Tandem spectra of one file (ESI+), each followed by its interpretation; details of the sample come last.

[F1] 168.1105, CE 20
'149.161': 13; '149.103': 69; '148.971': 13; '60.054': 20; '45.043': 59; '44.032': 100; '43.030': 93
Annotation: Tentative composition C8H14N3O+. This scan alone may not settle the call. Some main peaks are unassigned, so the spectrum may be mixed. Elutes at 203 s.

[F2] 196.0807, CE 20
'178.073': 55 = C7H8N5O+ (loss of H2O); '168.084': 35; '168.063': 100; '166.069': 38; '165.064': 56; '161.851': 10; '158.131': 10; '152.067': 55; '138.102': 10; '126.053': 27; '120.079': 51; '109.036': 40; '69.008': 30 = C2HN2O+ (loss of C5H9N3O); '65.037': 40; '44.048': 65 = C2H6N+ (loss of C5H4N4O2); '43.028': 16; '41.038': 59 = C3H5+ (loss of C4H5N5O2)
Annotation: Likely 2-Amino-4-hydroxy-6-(hydroxymethyl)-7,8-dihydropteridine, Nc1nc(=O)c2c([nH]1)NCC(CO)=N2 (C7H9N5O2, [M+H]+). Elutes at 203 s.
Candidates for C7H9N5O2 [M+H]+, with the chance of each: 2-Amino-4-hydroxy-6-(hydroxymethyl)-7,8-dihydropteridine, Nc1nc(=O)c2c([nH]1)NCC(CO)=N2 (0.72) | something else (0.28)

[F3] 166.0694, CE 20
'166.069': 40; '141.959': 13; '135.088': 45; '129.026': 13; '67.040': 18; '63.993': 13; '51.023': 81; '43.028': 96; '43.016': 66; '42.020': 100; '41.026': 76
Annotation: Tentative composition C6H8N5O+. This scan alone may not settle the call. The spectrum may be mixed. Elutes at 202 s.
Candidates for C6H7N5O [M+H]+, with the chance of each: 2-(methylamino)-1,7-dihydropurin-6-one, CNc1nc2nc[nH]c2c(=O)[nH]1 (0.27) | 1-Methylguanine, Cn1c(N)nc2nc[nH]c2c1=O (0.07) | 9-Methylguanine, Cn1cnc2c(O)nc(N)nc21 (0.03) | something else (0.63)

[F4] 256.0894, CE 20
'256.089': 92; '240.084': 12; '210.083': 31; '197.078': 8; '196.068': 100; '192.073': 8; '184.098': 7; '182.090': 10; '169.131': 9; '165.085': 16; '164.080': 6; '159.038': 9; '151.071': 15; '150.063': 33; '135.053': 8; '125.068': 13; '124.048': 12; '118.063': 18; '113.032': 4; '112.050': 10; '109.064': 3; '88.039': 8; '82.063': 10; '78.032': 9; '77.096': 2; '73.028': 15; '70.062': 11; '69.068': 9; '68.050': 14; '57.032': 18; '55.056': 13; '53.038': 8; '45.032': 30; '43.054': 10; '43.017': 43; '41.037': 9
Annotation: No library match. No formula scored well. Losses from the precursor: CH2O2 to 210.083, C2H4O2 to 196.068, C5H8O4 to 124.048. Low-mass fragments fit 88.039 C3H6NO2+, 73.028 C3H5O2+, 68.050 C4H6N+, 57.032 C3H5O+, 45.032 C2H5O+, 43.054 C3H7+, 43.017 C2H3O+, 41.037 C3H5+. Elutes at 206 s.

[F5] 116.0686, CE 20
'101.146': 8; '80.802': 8; '78.681': 8; '70.064': 100 = C4H8N+ (loss of CH2O2); '61.491': 8; '53.279': 8; '52.399': 8; '50.377': 8
Annotation: Composition C5H10NO2+; not identified further. This scan alone may not settle the call. Elutes at 204 s.
Candidates for C5H9NO2 [M+H]+, with the chance of each: Proline, O=C(O)C1CCCN1 (0.29) | Allylglycine, C=CCC(N)C(=O)O (0.04) | something else (0.67)

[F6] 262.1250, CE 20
'262.124': 74 = C11H20NO6+ precursor; '218.133': 10; '218.065': 14 = C8H12NO6+ (loss of C3H8); '204.055': 34; '203.052': 13 = C8H11O6+ (loss of C3H9N); '185.067': 9; '172.060': 16 = C7H10NO4+ (loss of C4H10O2); '155.116': 10; '150.098': 9; '145.966': 11; '144.100': 24 = C7H14NO2+ (loss of C4H6O4); '140.015': 18; '133.028': 16 = C8H5O2+ (loss of C3H15NO4); '128.070': 12 = C6H10NO2+ (loss of C5H10O4); '118.020': 19; '114.065': 56; '103.037': 16 = C4H7O3+ (loss of C7H13NO3); '85.027': 34 = C4H5O2+ (loss of C7H15NO4); '84.080': 13 = C5H10N+ (loss of C6H10O6); '73.029': 22 = C3H5O2+ (loss of C8H15NO4); '71.035': 6; '69.069': 17 = C5H9+ (loss of C6H11NO6); '67.054': 15 = C5H7+ (loss of C6H13NO6); '61.011': 19; '60.090': 14; '60.081': 100 = C3H10N+; '60.043': 15 = C2H6NO+; '59.073': 64; '58.065': 71 = C3H8N+; '57.033': 34 = C3H5O+; '55.934': 10; '45.033': 88 = C2H5O+; '44.049': 23 = C2H6N+; '43.027': 14; '43.018': 83 = C2H3O+; '42.033': 15 = C2H4N+
Annotation: Tentative composition C11H20NO6+. This scan alone may not settle the call. Elutes at 202 s.

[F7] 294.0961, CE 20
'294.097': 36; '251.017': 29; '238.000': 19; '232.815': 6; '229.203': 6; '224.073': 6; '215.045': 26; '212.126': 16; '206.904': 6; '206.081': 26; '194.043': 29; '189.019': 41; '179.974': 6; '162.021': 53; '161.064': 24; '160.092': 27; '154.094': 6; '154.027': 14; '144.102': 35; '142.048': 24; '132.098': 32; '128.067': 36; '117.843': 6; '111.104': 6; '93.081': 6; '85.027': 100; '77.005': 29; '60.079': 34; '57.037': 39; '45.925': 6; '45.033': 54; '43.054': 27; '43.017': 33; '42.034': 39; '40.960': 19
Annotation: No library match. Formula candidates: C11H20NO6S+ (85% of fragment height). Low-mass fragments fit 60.079 C3H10N+, 45.033 C2H5O+, 43.054 C3H7+, 43.017 C2H3O+, 42.034 C2H4N+. Elutes at 205 s.

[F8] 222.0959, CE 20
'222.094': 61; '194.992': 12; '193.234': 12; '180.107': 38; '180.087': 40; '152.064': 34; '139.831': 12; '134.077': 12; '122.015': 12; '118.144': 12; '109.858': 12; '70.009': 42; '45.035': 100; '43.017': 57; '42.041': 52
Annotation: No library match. No formula scored well. Losses from the precursor: C2H2O to 180.087. Low-mass fragments fit 45.035 C2H5O+, 43.017 C2H3O+. Elutes at 201 s.

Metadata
Organism or sample type: Homo sapiens
Instrument: Bruker TIMS tof MS
Preparation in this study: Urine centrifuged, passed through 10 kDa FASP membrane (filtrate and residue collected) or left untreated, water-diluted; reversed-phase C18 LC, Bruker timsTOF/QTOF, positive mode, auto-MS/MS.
Extract: untreated raw urine
Material: urine
This injection: sample source: Urine; factor: Metabolite peak Area; chromatography: Reversed phase; Bruker Intensity Solo 1.8 C18-2 (2.1 × 100 mm 1.8 μm 90 Å)
Project: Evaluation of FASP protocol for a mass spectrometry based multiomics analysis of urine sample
